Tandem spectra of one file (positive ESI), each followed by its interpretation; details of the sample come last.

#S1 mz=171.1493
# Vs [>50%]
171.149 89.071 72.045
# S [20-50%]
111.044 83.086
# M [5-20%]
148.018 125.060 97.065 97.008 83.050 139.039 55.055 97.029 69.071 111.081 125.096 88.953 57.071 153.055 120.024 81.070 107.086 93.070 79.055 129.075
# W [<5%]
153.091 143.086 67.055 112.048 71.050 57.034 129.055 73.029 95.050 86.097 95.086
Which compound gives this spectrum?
Ion C9H19N2O+, likely [M+H]+ of C9H18N2O; structure open. It comes off at 1.7 min.
Candidates for C9H18N2O [M+H]+, with the chance of each: 3-Cyclohexyl-1,1-dimethylurea, CN(C)C(=O)NC1CCCCC1: 0.33; something else: 0.67
Peaks: 55.055 C4H7+; 57.071 C4H9+; 67.055 C5H7+; 69.071 C5H9+; 72.045 C3H6NO+; 79.055 C6H7+; 81.070 C6H9+; 83.050 C5H7O+; 83.086 C6H11+; 89.071 C3H9N2O+; 93.070 C7H9+; 97.065 C6H9O+; 107.086 C8H11+; 111.081 C7H11O+; 125.096 C8H13O+; 171.149 C9H19N2O+ precursor

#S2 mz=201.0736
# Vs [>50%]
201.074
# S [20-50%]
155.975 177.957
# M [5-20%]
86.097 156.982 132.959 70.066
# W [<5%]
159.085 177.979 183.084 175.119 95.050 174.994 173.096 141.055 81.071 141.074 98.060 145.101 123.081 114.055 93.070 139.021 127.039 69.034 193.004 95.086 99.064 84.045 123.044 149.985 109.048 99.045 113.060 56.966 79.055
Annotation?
By mass alone: 127.039 C6H7O3+, 98.060 C5H8NO+, 84.045 C4H6NO+, 70.066 C4H8N+. Often a marker: 70.066 (proline immonium); isomers are possible. It comes off at 1.7 min.

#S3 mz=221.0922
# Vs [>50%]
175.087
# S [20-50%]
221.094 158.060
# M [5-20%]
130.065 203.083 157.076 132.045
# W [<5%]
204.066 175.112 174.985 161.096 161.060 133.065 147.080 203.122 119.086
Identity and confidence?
Tentatively Oxindolylalanine, NC(CC1C(=O)Nc2ccccc21)C(=O)O (C11H12N2O3, [M+H]+). It comes off at 1.8 min.
Candidates for C11H12N2O3 [M+H]+, with the chance of each: Oxindolylalanine, NC(CC1C(=O)Nc2ccccc21)C(=O)O: 0.62; O=C(O)C1CC2c3ccccc3NOC2N1: 0.04; 2-(3-amino-2-oxo-3,4-dihydro-1H-quinolin-4-yl)acetic acid, NC1C(=O)Nc2ccccc2C1CC(=O)O: 0.04; O=C(O)C1CC2(O)c3ccccc3NC2N1: 0.03; something else: 0.27
Peaks: 130.065 C9H8N+; 132.045 C8H6NO+; 157.076 C10H9N2+; 158.060 C10H8NO+; 175.087 C10H11N2O+; 203.083 C11H11N2O2+; 204.066 C11H10NO3+; 221.094 C11H13N2O3+ precursor

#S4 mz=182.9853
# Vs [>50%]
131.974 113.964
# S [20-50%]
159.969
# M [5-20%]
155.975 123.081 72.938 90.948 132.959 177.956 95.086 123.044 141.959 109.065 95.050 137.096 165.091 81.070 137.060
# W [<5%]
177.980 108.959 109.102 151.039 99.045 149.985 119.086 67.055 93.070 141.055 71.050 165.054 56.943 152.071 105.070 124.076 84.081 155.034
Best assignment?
Probably not a sample metabolite as such: iron adduct ion, FeC5H7N2O2+. It comes off at 1.8 min.

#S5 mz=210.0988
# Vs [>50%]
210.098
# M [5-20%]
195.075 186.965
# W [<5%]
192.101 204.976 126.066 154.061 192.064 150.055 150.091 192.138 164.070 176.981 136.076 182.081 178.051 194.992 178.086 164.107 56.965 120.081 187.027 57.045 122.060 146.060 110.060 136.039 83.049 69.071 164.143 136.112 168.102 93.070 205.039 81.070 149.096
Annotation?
Ion C8H12N5O2+, likely [M+H]+ of C8H11N5O2; structure open. It comes off at 1.8 min.
Candidates for C8H11N5O2 [M+H]+, with the chance of each: 8-hydroxy-6-imino-1,3,9-trimethylpurin-2-one, Cn1c(=N)c2nc(O)n(C)c2n(C)c1=O: 0.06; Cn1c(=O)c2c(nc(O)n2C)n(C)c1=N (in silico): 0.05; 8-Aminocaffeine, Cn1c(=O)c2c(nc(N)n2C)n(C)c1=O: 0.04; 2-amino-6-methoxy-7,9-dimethylpurin-8-one, COc1nc(N)nc2c1n(C)c(=O)n2C: 0.03; something else: 0.82
Peaks: 57.045 C2H5N2+; 69.071 C5H9+; 83.049 C5H7O+; 110.060 C6H8NO+; 126.066 C5H8N3O+; 150.091 C7H10N4+•; 154.061 C6H8N3O2+; 164.070 C7H8N4O+•; 192.064 C8H8N4O2+•; 195.075 C7H9N5O2+•; 210.098 C8H12N5O2+ precursor

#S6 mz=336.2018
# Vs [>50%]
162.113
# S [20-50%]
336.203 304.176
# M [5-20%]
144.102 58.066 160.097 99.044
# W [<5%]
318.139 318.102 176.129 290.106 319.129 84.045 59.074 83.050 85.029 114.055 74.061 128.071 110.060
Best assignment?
Ion C15H30NO7+, likely [M+H]+ of C15H29NO7; structure open. It comes off at 1.8 min.
Peaks: 58.066 C3H8N+; 99.044 C5H7O2+; 144.102 C7H14NO2+; 160.097 C7H14NO3+; 162.113 C7H16NO3+; 304.176 C14H26NO6+; 336.203 C15H30NO7+ precursor

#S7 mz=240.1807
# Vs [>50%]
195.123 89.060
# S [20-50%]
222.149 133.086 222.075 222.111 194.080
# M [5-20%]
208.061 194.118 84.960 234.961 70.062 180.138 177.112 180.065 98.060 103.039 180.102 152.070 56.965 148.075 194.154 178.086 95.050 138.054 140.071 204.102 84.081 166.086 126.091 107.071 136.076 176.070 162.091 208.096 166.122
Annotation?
Composition C10H26NO5+; not identified further. A better scan would help confirm this. It comes off at 1.8 min.

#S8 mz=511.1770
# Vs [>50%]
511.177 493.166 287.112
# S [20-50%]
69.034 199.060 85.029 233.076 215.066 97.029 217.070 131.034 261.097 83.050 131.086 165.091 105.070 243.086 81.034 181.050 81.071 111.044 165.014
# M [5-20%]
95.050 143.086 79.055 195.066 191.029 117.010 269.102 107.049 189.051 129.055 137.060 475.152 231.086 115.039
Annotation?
By mass alone: 143.086 C11H11+, 131.086 C10H11+, 131.034 C5H7O4+, 129.055 C6H9O3+, 115.039 C5H7O3+, 111.044 C6H7O2+, 107.049 C7H7O+, 105.070 C8H9+, 97.029 C5H5O2+, 95.050 C6H7O+, 85.029 C4H5O2+, 83.050 C5H7O+, 81.071 C6H9+, 81.034 C5H5O+, 79.055 C6H7+, 69.034 C4H5O+. It comes off at 1.8 min.

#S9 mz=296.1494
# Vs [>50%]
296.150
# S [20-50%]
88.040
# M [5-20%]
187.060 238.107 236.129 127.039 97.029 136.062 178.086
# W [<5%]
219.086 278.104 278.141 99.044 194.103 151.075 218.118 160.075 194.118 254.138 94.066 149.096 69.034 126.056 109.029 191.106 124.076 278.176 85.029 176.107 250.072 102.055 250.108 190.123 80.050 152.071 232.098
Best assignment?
Ion C15H22NO5+, likely [M+H]+ of C15H21NO5; structure open. It comes off at 1.9 min.
Peaks: 69.034 C4H5O+; 80.050 C5H6N+; 85.029 C4H5O2+; 88.040 C3H6NO2+; 94.066 C6H8N+; 97.029 C5H5O2+; 99.044 C5H7O2+; 102.055 C4H8NO2+; 109.029 C6H5O2+; 124.076 C7H10NO+; 126.056 C6H8NO2+; 127.039 C6H7O3+; 149.096 C10H13O+; 151.075 C9H11O2+; 152.071 C8H10NO2+; 160.075 C10H10NO+; 176.107 C11H14NO+; 178.086 C10H12NO2+; 187.060 C8H11O5+; 190.123 C12H16NO+; 194.103 C7H16NO5+; 194.118 C11H16NO2+; 218.118 C13H16NO2+; 232.098 C13H14NO3+; 236.129 C13H18NO3+; 238.107 C12H16NO4+; 250.108 C13H16NO4+; 296.150 C15H22NO5+ precursor

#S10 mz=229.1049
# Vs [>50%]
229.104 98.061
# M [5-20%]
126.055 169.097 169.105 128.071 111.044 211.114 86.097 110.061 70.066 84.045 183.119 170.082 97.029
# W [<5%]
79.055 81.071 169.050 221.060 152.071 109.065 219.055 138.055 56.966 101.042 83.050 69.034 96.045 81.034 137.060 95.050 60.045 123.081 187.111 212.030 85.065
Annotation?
By mass alone: 170.082 C8H12NO3+, 169.097 C8H13N2O2+, 152.071 C8H10NO2+, 110.061 C6H8NO+, 98.061 C5H8NO+, 96.045 C5H6NO+, 86.097 C5H12N+, 85.065 C5H9O+, 84.045 C4H6NO+, 79.055 C6H7+. It comes off at 1.9 min.

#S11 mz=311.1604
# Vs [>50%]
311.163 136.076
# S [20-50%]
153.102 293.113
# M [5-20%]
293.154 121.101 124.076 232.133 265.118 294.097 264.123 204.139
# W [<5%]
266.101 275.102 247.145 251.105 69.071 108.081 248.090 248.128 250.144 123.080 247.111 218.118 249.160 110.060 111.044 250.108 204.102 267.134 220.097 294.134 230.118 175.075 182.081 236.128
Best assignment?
By mass alone: 153.102 C8H13N2O+, 136.076 C8H10NO+, 124.076 C7H10NO+, 123.080 C8H11O+, 121.101 C9H13+, 111.044 C6H7O2+, 110.060 C6H8NO+, 108.081 C7H10N+. Often a marker: 136.076 (tyrosine immonium); isomers are possible. It comes off at 1.9 min.

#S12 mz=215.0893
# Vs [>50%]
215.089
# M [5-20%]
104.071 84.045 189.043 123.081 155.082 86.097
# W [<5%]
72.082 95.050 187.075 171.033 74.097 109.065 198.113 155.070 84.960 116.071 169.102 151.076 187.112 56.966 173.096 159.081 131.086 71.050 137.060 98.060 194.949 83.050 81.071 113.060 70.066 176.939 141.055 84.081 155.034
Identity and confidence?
By mass alone: 169.102 C13H13+, 155.034 C7H7O4+, 141.055 C7H9O3+, 131.086 C10H11+, 104.071 C4H10NO2+, 98.060 C5H8NO+, 84.081 C5H10N+, 84.045 C4H6NO+. Often a marker: 84.081 (lysine or pipecolate immonium), 84.045 (glutamate or glutamine fragment); isomers are possible. It comes off at 1.9 min.

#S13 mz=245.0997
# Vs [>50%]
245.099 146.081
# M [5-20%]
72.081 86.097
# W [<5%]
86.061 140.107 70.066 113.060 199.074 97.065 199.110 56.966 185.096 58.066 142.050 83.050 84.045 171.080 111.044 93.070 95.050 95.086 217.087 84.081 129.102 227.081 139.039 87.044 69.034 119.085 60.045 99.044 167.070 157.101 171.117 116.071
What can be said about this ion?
By mass alone: 140.107 C8H14NO+, 86.097 C5H12N+, 86.061 C4H8NO+, 84.045 C4H6NO+, 83.050 C5H7O+, 72.081 C4H10N+. It comes off at 2.0 min.

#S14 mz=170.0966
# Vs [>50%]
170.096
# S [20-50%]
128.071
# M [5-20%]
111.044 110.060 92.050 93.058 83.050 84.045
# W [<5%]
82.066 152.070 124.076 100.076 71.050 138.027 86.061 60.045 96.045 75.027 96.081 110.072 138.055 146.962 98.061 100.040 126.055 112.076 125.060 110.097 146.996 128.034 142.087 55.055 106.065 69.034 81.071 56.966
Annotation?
Ion formula probably C12H12N+. It comes off at 2.0 min.

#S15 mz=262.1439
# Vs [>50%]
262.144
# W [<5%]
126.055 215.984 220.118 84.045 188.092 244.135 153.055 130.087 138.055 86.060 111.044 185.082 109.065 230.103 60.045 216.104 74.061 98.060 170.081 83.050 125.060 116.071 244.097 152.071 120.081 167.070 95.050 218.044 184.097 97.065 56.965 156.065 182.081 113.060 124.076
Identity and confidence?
Ion C15H20NO3+, likely [M+H]+ of C15H19NO3; structure open. It comes off at 2.0 min.
Peaks: 60.045 C2H6NO+; 74.061 C3H8NO+; 83.050 C5H7O+; 84.045 C4H6NO+; 86.060 C4H8NO+; 95.050 C6H7O+; 97.065 C6H9O+; 98.060 C5H8NO+; 109.065 C7H9O+; 111.044 C6H7O2+; 113.060 C6H9O2+; 116.071 C5H10NO2+; 120.081 C8H10N+; 124.076 C7H10NO+; 125.060 C7H9O2+; 126.055 C6H8NO2+; 130.087 C6H12NO2+; 138.055 C7H8NO2+; 152.071 C8H10NO2+; 153.055 C8H9O3+; 156.065 C7H10NO3+; 167.070 C9H11O3+; 170.081 C8H12NO3+; 182.081 C9H12NO3+; 184.097 C9H14NO3+; 262.144 C15H20NO3+ precursor

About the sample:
Source given for the study: dissolved organic matter
MS platform: Q Exactive Plus
Study design: An interlaboratory study of dissolved organic matter (DOM) analysed by LC-MS/MS. Sample types appear to include a DOM extract (A), dilutions or mixtures with M (A5M, A15M, A45M), M alone, and a solid-phase extraction blank. Triplicate injections per sample.
Preparation in this study: Solid-phase extraction (PPL) of DOM; LC-MS/MS on Q Exactive Plus, positive mode, MS2 acquisition.
Material: dissolved organic matter, PPL extract
Study: NIOZ data for DOM interlaboratory study
